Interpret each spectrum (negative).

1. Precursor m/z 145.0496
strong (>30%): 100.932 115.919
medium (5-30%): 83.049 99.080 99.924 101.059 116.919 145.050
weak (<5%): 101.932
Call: Reads as inorganic or metal-containing ion. Confidence 0.80. The spectrum may be mixed. Elutes at 1787 s. CE 21.5.

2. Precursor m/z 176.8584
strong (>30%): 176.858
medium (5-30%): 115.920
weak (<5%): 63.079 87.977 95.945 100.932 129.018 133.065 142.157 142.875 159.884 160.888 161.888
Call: Reads as inorganic or metal-containing ion. A better scan would help confirm this. Confidence 0.78. Elutes at 1788 s. CE 21.5.

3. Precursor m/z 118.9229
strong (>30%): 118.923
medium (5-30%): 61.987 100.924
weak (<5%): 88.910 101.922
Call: Reads as inorganic or metal-containing ion. Confidence 0.65. The spectrum may be mixed. Elutes at 1788 s. CE 21.5.

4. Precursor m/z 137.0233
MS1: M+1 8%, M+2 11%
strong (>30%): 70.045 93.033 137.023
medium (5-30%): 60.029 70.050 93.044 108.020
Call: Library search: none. No confident formula. Neutral losses: CO2 to 93.033. Elutes at 1789 s. CE 21.5.

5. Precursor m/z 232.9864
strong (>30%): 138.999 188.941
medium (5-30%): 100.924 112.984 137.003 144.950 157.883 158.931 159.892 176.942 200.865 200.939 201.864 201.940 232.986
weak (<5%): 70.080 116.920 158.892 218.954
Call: Reads as inorganic or metal-containing ion. Confidence 0.80. The spectrum may be mixed. Elutes at 1789 s. CE 21.5.

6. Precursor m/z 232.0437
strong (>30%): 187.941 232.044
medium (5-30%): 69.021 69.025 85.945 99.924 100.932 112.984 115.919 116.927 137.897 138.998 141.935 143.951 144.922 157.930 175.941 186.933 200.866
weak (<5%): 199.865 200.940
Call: Reads as inorganic or metal-containing ion. Confidence 0.80. The spectrum may be mixed. Elutes at 1789 s. CE 21.5.

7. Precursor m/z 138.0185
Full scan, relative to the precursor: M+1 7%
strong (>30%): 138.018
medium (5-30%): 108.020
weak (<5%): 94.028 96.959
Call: Reads as inorganic or metal-containing ion. A better scan would help confirm this. Confidence 0.78. Elutes at 1790 s. CE 21.5.

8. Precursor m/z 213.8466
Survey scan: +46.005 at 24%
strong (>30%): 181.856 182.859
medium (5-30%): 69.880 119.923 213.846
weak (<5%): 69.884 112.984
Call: Reads as inorganic or metal-containing ion. Confidence 0.80. Elutes at 1791 s. CE 21.5.

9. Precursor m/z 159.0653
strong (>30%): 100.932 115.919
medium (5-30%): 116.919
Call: Reads as inorganic or metal-containing ion. Confidence 0.80. The spectrum may be mixed. Elutes at 1791 s. CE 21.5.

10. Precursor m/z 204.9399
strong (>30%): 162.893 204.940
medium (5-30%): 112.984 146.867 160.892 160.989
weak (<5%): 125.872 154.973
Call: Reads as inorganic or metal-containing ion. Confidence 0.80. Elutes at 1792 s. CE 21.5.

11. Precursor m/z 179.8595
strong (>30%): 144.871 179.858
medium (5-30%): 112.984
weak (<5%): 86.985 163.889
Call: Reads as inorganic or metal-containing ion. Confidence 0.80. The spectrum may be mixed. Elutes at 1793 s. CE 21.5.

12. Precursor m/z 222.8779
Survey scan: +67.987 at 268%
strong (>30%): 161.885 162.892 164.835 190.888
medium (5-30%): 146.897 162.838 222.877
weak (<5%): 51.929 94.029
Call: Reads as inorganic or metal-containing ion. Confidence 0.80. Elutes at 1794 s. CE 21.5.

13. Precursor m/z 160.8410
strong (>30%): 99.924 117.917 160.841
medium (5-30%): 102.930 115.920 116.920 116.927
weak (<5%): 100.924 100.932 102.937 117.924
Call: Reads as inorganic or metal-containing ion. Confidence 0.80. The spectrum may be mixed. Elutes at 1794 s. CE 21.5.

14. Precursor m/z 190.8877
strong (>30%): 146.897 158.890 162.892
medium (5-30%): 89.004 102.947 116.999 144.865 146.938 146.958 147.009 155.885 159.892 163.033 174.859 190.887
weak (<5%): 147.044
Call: Reads as inorganic or metal-containing ion. Confidence 0.80. The spectrum may be mixed. Elutes at 1794 s. CE 21.5.

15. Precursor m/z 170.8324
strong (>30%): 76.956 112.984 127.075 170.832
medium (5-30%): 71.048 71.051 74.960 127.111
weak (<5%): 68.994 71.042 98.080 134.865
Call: Reads as inorganic or metal-containing ion. Confidence 0.80. The spectrum may be mixed. Elutes at 1795 s. CE 21.5.

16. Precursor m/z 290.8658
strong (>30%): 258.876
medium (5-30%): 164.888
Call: Reads as inorganic or metal-containing ion. A better scan would help confirm this. Confidence 0.78. Elutes at 1795 s. CE 21.5.

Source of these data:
Organism: Solanum lycopersicum
Mass spectrometer: Thermo Q Exactive Plus Orbitrap
Method: C30 reversed phase, negative mode
Extract: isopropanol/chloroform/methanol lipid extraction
Material: roots
Treatment: control (no waterlogging)
Strain: Moneymaker
Sample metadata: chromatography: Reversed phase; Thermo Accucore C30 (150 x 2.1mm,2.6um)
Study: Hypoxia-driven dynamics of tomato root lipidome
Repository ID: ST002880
